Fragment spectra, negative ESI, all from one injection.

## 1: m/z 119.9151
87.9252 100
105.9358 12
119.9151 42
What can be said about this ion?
Reads as inorganic or metal-containing ion. (p = 0.65).

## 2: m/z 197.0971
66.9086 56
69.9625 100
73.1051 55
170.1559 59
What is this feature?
Ion formula probably C14H13O-. Much of the strong signal is not assigned to this ion.

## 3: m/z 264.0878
56.0839 9
56.9181 11
69.9250 65
70.1015 13
162.0669 12
190.0885 8
196.0801 9
204.0660 9 C11H10NO3-
207.0302 9 C10H7O5-
220.0975 100 C12H14NO3-
264.0867 26 C13H14NO5- precursor
What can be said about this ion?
C13H14NO5-; most likely C13H15NO5 as [M-H]-. No structure assigned. (p = 0.77).
Ranked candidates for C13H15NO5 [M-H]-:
- nigerloxin, CC=Cc1c(C)c(OC)c(C(=O)O)c(C(N)=O)c1O: 0.12
- not listed: 0.88
